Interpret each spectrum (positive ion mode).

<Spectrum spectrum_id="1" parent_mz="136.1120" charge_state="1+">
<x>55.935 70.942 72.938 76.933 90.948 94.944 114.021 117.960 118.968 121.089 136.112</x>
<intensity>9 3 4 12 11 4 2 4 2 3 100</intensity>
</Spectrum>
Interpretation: Best ion formula, uncertain: C9H14N+. RT = 0.1 min

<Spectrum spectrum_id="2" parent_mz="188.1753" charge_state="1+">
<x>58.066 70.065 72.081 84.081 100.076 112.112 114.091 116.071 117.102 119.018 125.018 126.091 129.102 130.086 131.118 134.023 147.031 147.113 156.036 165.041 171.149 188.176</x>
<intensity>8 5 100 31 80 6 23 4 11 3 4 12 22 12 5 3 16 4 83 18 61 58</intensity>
<ion>"C3H8N+" "C4H8N+" "C4H10N+" "C5H10N+" "C5H10NO+ (C4H12N2 lost)" "C7H14N+ (C2H8N2O lost)" "C6H12NO+ (C3H10N2 lost)" "" "C5H13N2O+ (C4H9N lost)" "" "" "" "C6H13N2O+ (C3H9N lost)" "" "C6H15N2O+ (C3H7N lost)" "" "" "" "" "" "C9H19N2O+ (NH3 lost)" "C9H22N3O+ precursor"</ion>
</Spectrum>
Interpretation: Tentatively N1-Acetylspermidine, CC(=O)NCCCNCCCCN (C9H21N3O, [M+H]+). Class: Carboximidic acids and derivatives. RT = 0.2 min.
Candidates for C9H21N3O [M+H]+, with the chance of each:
- N1-Acetylspermidine, CC(=O)NCCCNCCCCN, p=59%
- N8-Acetylspermidine, CC(=O)NCCCCNCCCN, p=5%
- none of these, p=36%

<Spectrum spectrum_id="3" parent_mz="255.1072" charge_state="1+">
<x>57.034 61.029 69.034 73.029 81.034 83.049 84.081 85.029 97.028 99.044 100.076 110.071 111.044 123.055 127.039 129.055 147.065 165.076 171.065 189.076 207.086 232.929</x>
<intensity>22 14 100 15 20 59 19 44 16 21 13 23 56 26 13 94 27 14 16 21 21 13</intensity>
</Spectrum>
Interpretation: Low-mass fragments fit 110.071 C5H8N3+, 100.076 C5H10NO+, 84.081 C5H10N+, 81.034 C5H5O+, 73.029 C3H5O2+, 69.034 C4H5O+, 61.029 C2H5O2+, 57.034 C3H5O+. No confident formula. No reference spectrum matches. RT = 0.3 min

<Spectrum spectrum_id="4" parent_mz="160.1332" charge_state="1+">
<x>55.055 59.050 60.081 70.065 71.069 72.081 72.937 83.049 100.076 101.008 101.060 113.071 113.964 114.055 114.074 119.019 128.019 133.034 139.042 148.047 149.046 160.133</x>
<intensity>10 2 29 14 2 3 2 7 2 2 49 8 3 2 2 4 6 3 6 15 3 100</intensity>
<ion>"C4H7+" "" "C3H10N+" "C4H8N+ (C4H10O2 lost)" "" "C4H10N+ (C4H8O2 lost)" "" "C5H7O+ (C3H11NO lost)" "" "" "C5H9O2+ (C3H9N lost)" "" "" "" "" "" "" "" "" "" "" "C8H18NO2+ precursor"</ion>
</Spectrum>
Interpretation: The ion is C8H18NO2+. This scan alone may not settle the call. RT = 0.3 min

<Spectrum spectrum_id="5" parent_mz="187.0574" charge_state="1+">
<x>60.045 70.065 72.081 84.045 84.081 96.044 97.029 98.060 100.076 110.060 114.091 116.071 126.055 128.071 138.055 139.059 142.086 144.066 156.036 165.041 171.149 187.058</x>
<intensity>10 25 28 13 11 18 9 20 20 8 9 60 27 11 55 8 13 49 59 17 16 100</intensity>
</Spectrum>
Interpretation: Low-mass fragments fit 96.044 C5H6NO+, 84.045 C4H6NO+. No confident formula. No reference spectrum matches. RT = 0.3 min

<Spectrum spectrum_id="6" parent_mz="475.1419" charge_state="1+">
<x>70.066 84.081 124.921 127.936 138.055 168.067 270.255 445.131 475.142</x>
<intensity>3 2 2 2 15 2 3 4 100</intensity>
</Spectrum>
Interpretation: Precursor loses CH2O to 445.131. Low-mass fragments fit 84.081 C5H10N+, 70.066 C4H8N+. Ranked ion formulas (unconfirmed): C26H24N2O5P+ (70% of fragment height). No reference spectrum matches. RT = 0.4 min

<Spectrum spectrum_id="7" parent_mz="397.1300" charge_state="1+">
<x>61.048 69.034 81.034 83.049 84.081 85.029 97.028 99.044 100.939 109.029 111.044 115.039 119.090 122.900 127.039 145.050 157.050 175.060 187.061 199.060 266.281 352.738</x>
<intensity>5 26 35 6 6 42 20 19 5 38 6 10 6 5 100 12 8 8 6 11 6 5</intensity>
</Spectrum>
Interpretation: Low-mass fragments fit 127.039 C6H7O3+, 115.039 C5H7O3+, 111.044 C6H7O2+, 109.029 C6H5O2+, 99.044 C5H7O2+, 97.028 C5H5O2+, 85.029 C4H5O2+, 84.081 C5H10N+, 83.049 C5H7O+, 81.034 C5H5O+, 69.034 C4H5O+. Ranked ion formulas (unconfirmed): C19H25O7S+ (88% of fragment height); C13H26NaO12+ (85% of fragment height). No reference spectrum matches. RT = 0.4 min

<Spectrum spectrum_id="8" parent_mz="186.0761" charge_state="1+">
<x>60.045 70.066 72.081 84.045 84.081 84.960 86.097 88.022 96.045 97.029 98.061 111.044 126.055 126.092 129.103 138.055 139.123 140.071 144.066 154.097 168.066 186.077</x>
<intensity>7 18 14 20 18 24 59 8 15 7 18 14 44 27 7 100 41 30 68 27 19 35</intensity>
<ion>"C2H6NO+" "C4H8N+" "C4H10N+" "C4H6NO+" "C5H10N+" "" "C5H12N+ (C3O4 lost)" "" "C5H6NO+ (C3H6O3 lost)" "C5H5O2+ (C3H7NO2 lost)" "C5H8NO+ (C3H4O3 lost)" "C6H7O2+ (C2H5NO2 lost)" "C6H8NO2+ (C2H4O2 lost)" "" "" "C7H8NO2+ (CH4O2 lost)" "" "C7H10NO2+ (CH2O2 lost)" "C6H10NO3+ (C2H2O lost)" "" "C8H10NO3+ (H2O lost)" "C8H12NO4+ precursor"</ion>
</Spectrum>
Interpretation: Tentatively N-acetylglucosamine, CC(=O)NC1C(O)OC(CO)C(O)C1O (C8H15NO6, [M+H-2H2O]+). RT = 0.5 min.
Candidates, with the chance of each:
- N-acetylglucosamine, CC(=O)NC1C(O)OC(CO)C(O)C1O as [M+H-2H2O]+, p=58%
- CC(=O)NC1C2OCC(O2)C(O)C1O as [M+H-H2O]+, p=6%
- N-Acetyl-D-Mannosamine, CC(=O)NC(C=O)C(O)C(O)C(O)CO as [M+H-2H2O]+, p=4%
- CC(=O)NC1=CC(O)C(CO)OC1O as [M+H-H2O]+, p=4%
- none of these, p=28%

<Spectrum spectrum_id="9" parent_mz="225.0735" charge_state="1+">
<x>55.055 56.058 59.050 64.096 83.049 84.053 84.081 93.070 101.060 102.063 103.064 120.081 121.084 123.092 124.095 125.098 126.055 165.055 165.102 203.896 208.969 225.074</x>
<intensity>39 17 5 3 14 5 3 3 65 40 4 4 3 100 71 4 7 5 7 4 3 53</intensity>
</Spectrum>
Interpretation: The ion is C9H14NaO5+. Another ion of the same compound would help confirm this. RT = 0.6 min

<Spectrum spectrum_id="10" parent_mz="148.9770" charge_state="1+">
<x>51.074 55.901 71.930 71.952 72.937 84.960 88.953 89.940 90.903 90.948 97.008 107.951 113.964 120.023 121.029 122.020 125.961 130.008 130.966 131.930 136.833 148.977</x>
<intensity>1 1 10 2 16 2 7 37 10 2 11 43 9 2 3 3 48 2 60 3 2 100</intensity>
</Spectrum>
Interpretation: Reads as inorganic or metal-containing ion. RT = 1.6 min

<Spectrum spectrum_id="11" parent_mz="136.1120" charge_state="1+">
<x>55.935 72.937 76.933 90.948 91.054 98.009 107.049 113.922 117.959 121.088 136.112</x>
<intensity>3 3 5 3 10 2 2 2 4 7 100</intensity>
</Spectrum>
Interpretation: The ion is C9H14N+. RT = 1.7 min

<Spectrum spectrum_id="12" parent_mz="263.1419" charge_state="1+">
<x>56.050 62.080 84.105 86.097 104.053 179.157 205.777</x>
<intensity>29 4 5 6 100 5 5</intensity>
<ion>"C3H6N+" "" "" "C5H12N+" "C4H10NS+" "" ""</ion>
</Spectrum>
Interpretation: Likely formula C11H22N2O3S ([M+H]+, ion C11H23N2O3S+). RT = 1.8 min.
Candidates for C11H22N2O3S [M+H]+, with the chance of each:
- methionylisoleucine, CCC(C)C(NC(=O)C(N)CCSC)C(=O)O, p=30%
- Met-Leu, CSCCC(N)C(=O)NC(CC(C)C)C(=O)O, p=17%
- none of these, p=53%

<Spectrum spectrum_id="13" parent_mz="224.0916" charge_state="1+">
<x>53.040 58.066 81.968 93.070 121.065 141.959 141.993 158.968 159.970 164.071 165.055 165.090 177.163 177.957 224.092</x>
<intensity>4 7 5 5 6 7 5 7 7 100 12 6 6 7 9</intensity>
<ion>"C4H5+" "C3H8N+" "" "C7H9+" "C8H9O+" "" "" "" "" "C9H10NO2+ (C2H4O2 lost)" "C9H9O3+ (C2H5NO lost)" "C10H13O2+ (CHNO2 lost)" "" "" "C11H14NO4+ precursor"</ion>
</Spectrum>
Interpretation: The ion is C11H14NO4+. This scan alone may not settle the call. RT = 2.3 min

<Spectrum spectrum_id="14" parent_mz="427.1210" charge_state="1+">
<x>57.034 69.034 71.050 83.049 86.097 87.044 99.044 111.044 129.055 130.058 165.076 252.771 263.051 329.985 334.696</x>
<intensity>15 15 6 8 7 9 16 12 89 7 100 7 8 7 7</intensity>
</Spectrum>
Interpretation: Ranked ion formulas (unconfirmed): C17H24NaO11+ (78% of fragment height); C23H23O6S+ (78% of fragment height). Top candidate: [M+Na]+ of C17H24O11. Assuming C17H24NaO11+: peaks explained: 263.051 C11H12NaO6+, 165.076 C6H13O5+, 129.055 C6H9O3+, 111.044 C6H7O2+, 99.044 C5H7O2+, 87.044 C4H7O2+, 83.049 C5H7O+, 71.050 C4H7O+, 69.034 C4H5O+, 57.034 C3H5O+. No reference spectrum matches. RT = 2.3 min

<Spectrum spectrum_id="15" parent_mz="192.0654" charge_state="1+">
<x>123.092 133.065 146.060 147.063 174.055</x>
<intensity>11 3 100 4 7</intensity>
<ion>"" "" "C9H8NO+ (CH2O2 lost)" "" "C10H8NO2+ (H2O lost)"</ion>
</Spectrum>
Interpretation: Likely (2-oxo-2,3-dihydro-1H-indol-3-yl)acetic acid, O=C(O)CC1C(O)=Nc2ccccc21 (C10H9NO3, [M+H]+). RT = 2.4 min.
Candidates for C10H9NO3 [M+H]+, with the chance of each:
- (2-oxo-2,3-dihydro-1H-indol-3-yl)acetic acid, O=C(O)CC1C(O)=Nc2ccccc21, p=76%
- 4-hydroxy-1,2-dihydroquinoline-2-carboxylic acid, O=C(O)C1C=C(O)c2ccccc2N1, p=3%
- none of these, p=21%

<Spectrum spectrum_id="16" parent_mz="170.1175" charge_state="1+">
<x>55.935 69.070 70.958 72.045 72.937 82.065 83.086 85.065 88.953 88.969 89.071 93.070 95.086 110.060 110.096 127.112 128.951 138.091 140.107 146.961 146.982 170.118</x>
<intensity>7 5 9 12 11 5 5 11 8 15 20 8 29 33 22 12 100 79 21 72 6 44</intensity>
<ion>"" "C5H9+" "" "C3H6NO+ (C6H10O lost)" "" "C5H8N+ (C4H8O2 lost)" "C6H11+ (C3H5NO2 lost)" "C5H9O+ (C4H7NO lost)" "" "" "" "C7H9+ (C2H7NO2 lost)" "C7H11+ (C2H5NO2 lost)" "C6H8NO+ (C3H8O lost)" "C7H12N+ (C2H4O2 lost)" "C8H15O+ (HNCO lost)" "" "C8H12NO+ (CH4O lost)" "C8H14NO+ (CH2O lost)" "" "" "C9H16NO2+ precursor"</ion>
</Spectrum>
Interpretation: Likely formula C9H15NO2 ([M+H]+, ion C9H16NO2+). RT = 2.6 min

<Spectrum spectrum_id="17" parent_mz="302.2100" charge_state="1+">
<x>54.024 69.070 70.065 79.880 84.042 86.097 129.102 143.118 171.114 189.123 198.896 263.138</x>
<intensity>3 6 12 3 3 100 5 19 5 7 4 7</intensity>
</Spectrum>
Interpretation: Low-mass fragments fit 86.097 C5H12N+, 70.065 C4H8N+, 69.070 C5H9+. Ranked ion formulas (unconfirmed): C19H28NO2+ (43% of fragment height). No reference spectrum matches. RT = 2.7 min

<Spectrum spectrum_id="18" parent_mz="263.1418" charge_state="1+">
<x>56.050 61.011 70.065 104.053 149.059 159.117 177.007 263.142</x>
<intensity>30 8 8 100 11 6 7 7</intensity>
<ion>"C3H6N+" "C2H5S+" "C4H8N+" "C4H10NS+" "" "" "" "C11H23N2O3S+ precursor"</ion>
</Spectrum>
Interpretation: Likely formula C11H22N2O3S ([M+H]+, ion C11H23N2O3S+). Class: Carboxylic acids and derivatives. RT = 2.8 min.
Candidates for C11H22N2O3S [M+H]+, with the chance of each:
- methionylisoleucine, CCC(C)C(NC(=O)C(N)CCSC)C(=O)O, p=30%
- Met-Leu, CSCCC(N)C(=O)NC(CC(C)C)C(=O)O, p=17%
- none of these, p=53%

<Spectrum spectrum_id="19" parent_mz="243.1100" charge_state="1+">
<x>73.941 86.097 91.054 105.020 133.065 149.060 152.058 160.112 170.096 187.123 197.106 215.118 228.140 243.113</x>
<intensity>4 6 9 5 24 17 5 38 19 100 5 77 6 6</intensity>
<ion>"" "" "C7H7+" "" "C9H9O+" "C9H9O2+ (C5H6N2 lost)" "" "C11H14N+ (C3HNO2 lost)" "C12H12N+ (C2H3NO2 lost)" "C12H15N2+ (C2O2 lost)" "" "C13H15N2O+ (CO lost)" "" "C14H15N2O2+ precursor"</ion>
</Spectrum>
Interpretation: Likely formula C14H14N2O2 ([M+H]+, ion C14H15N2O2+). RT = 2.8 min

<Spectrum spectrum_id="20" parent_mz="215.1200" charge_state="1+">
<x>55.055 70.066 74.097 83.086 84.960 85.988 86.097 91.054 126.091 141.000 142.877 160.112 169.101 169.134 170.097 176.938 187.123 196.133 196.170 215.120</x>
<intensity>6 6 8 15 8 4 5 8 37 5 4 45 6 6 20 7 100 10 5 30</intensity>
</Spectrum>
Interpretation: Low-mass fragments fit 170.097 C12H12N+, 169.134 C9H17N2O+, 160.112 C11H14N+, 126.091 C7H12NO+, 91.054 C7H7+, 86.097 C5H12N+, 83.086 C6H11+, 74.097 C4H12N+, 70.066 C4H8N+, 55.055 C4H7+. No confident formula. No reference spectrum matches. RT = 2.8 min

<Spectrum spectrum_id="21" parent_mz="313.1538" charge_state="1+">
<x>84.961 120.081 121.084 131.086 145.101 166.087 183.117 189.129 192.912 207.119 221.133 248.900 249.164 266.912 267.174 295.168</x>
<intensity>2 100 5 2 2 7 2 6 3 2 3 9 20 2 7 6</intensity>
<ion>"" "C8H10N+" "" "" "" "C9H12NO2+" "" "" "" "" "" "" "" "" "" ""</ion>
</Spectrum>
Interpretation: [M+H]+ of C18H20N2O3; probably Phe-Phe, NC(Cc1ccccc1)C(=O)NC(Cc1ccccc1)C(=O)O or a near isomer. Class: Carboxylic acids and derivatives. RT = 2.9 min.
Candidates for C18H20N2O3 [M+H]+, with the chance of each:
- Phe-Phe, NC(Cc1ccccc1)C(=O)NC(Cc1ccccc1)C(=O)O, p=84%
- none of these, p=16%

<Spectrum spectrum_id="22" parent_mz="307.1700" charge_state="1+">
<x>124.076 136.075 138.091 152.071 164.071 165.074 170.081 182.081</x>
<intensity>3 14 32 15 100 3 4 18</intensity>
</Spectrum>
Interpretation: No confident formula. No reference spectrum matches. RT = 3.0 min

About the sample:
Organism or sample type: Rattus norvegicus
MS platform: Q Exactive
Study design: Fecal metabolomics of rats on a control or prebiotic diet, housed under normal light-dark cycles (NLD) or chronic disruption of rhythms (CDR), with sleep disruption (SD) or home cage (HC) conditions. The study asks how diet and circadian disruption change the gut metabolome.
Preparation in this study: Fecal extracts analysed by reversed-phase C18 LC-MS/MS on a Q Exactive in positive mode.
Treatment: prebiotic diet
Setting: normal light-dark cycle
Material: feces
Dataset: ONR Primary - Rat - fecal
